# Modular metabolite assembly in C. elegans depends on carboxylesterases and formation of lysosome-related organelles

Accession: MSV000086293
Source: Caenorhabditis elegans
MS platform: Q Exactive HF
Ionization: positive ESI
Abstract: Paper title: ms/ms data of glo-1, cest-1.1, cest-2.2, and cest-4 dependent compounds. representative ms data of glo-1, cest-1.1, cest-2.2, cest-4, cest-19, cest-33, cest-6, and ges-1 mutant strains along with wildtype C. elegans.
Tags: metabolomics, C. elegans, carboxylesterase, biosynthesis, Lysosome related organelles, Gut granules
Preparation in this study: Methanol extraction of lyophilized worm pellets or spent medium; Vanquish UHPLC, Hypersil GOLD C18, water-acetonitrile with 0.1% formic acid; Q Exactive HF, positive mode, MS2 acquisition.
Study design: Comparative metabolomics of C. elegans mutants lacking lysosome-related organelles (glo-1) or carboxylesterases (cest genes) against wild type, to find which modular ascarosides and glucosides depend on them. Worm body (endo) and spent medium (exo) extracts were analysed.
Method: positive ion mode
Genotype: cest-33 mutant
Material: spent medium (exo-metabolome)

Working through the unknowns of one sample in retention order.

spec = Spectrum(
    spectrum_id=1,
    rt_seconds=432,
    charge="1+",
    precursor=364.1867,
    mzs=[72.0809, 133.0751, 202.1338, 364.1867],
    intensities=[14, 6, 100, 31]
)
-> Neutral losses: C6H10O5 to 202.1338. Small ions: 133.0751 C8H9N2+, 72.0809 C4H10N+. Formula candidates: C18H26N3O5+ 0.09. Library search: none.

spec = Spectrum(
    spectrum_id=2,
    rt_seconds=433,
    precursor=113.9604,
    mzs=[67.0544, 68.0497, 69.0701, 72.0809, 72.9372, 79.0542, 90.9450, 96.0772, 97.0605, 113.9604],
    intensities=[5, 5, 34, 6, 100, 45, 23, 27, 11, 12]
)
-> No formula scored well. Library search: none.

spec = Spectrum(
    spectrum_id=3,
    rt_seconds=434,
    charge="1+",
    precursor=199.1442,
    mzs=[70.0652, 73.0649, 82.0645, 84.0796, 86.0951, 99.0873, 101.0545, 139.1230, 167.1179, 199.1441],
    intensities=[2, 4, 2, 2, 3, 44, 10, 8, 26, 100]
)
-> Neutral losses: CH4O to 167.1179, C2H4O2 to 139.1230. The ion is C10H19N2O2+. A better scan would help confirm this.

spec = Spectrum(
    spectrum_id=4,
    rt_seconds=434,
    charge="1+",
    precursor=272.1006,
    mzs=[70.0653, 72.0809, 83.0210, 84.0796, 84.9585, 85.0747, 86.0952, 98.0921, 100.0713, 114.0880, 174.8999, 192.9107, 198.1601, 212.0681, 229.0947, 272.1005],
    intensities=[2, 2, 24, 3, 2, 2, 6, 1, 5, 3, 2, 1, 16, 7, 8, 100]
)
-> Neutral losses: HNCO to 229.0947. Tentative composition C12H15N3NaO3+. This ion alone may not settle the call.

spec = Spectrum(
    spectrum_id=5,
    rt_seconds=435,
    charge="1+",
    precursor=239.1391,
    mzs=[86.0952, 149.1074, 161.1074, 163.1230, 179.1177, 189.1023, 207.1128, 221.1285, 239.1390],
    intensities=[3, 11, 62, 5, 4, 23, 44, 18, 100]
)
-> Neutral losses: H2O to 221.1285, CH4O to 207.1128. Likely formula C12H18N2O3 ([M+H]+, ion C12H19N2O3+).

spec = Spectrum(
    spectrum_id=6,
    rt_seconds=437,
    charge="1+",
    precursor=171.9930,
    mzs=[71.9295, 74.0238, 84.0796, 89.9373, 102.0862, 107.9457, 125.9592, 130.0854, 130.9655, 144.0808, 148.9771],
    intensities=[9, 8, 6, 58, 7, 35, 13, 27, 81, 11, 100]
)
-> Likely inorganic or metal-containing ion.

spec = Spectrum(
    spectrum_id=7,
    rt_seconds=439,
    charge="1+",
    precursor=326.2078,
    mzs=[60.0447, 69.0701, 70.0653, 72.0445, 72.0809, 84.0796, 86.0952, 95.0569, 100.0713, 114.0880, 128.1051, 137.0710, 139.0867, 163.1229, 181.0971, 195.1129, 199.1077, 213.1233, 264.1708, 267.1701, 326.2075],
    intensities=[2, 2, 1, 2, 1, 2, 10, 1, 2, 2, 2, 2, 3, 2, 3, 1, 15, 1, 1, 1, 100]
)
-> Tentative composition C16H28N3O4+. This ion alone may not settle the call.

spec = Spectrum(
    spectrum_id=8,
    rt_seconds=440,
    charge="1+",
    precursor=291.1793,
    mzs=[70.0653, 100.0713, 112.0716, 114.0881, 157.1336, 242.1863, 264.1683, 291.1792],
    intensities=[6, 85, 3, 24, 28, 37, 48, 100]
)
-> Neutral losses: HCN to 264.1683. Small ions: 70.0653 C4H8N+. No formula scored well. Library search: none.

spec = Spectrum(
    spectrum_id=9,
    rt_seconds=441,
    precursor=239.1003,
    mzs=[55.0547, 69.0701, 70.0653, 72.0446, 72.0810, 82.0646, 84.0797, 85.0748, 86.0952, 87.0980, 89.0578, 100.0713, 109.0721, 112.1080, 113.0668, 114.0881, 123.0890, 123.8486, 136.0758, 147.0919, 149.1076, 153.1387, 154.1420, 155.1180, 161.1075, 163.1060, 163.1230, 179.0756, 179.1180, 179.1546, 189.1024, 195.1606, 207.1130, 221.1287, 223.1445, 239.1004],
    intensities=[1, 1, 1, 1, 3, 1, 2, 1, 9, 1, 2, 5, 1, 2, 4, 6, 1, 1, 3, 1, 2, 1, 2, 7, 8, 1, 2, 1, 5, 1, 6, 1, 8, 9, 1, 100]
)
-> The ion is C9H16N2NaO4+. This ion alone may not settle the call.

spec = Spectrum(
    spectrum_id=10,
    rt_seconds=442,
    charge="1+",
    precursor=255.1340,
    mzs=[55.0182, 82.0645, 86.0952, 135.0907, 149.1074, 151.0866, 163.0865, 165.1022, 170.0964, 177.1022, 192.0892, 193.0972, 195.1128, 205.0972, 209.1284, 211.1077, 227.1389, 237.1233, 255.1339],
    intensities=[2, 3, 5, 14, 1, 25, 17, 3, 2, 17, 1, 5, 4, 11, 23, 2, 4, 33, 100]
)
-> Neutral losses: H2O to 237.1233, CO to 227.1389, CH2O2 to 209.1284, C2H4O2 to 195.1128. Likely formula C12H18N2O4 ([M+H]+, ion C12H19N2O4+).

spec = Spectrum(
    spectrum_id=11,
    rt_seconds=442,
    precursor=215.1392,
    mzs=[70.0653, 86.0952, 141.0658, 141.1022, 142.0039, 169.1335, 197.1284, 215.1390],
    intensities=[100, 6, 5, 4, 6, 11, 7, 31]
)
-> Neutral losses: CH2O2 to 169.1335. Likely formula C10H18N2O3 ([M+H]+, ion C10H19N2O3+).

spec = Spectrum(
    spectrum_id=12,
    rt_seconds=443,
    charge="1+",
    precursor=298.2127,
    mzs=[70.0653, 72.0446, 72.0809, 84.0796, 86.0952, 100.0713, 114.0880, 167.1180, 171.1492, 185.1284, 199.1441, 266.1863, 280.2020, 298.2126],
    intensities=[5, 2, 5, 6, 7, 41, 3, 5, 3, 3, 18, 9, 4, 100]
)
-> Neutral losses: CH4O to 266.1863. Tentative composition C15H28N3O3+.

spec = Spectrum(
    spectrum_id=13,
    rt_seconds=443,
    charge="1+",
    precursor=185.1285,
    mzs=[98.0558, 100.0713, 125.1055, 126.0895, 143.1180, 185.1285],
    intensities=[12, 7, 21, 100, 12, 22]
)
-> Neutral losses: C2H2O to 143.1180. Tentative composition C9H17N2O2+. A better scan would help confirm this. Some main peaks are unassigned, so the spectrum may be mixed.

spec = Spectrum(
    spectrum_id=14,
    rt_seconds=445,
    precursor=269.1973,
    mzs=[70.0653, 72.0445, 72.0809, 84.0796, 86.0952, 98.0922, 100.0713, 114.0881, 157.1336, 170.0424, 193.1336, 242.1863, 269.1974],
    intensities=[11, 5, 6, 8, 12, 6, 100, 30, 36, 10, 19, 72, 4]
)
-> Neutral losses: HCN to 242.1863. Small ions: 72.0809 C4H10N+, 70.0653 C4H8N+. No formula scored well. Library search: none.

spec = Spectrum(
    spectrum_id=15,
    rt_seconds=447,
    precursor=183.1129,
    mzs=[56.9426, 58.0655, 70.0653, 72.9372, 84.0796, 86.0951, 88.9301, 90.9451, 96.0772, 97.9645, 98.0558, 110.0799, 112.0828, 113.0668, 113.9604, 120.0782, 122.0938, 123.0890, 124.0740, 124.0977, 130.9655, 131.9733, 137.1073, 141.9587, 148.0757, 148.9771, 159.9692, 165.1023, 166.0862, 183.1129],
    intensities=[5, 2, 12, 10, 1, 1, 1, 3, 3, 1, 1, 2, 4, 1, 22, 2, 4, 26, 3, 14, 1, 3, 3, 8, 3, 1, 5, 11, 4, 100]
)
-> Neutral losses: NH3 to 166.0862, H2O to 165.1023, H2O + NH3 to 148.0757. Tentative composition C9H15N2O2+. May be an in-source fragment.
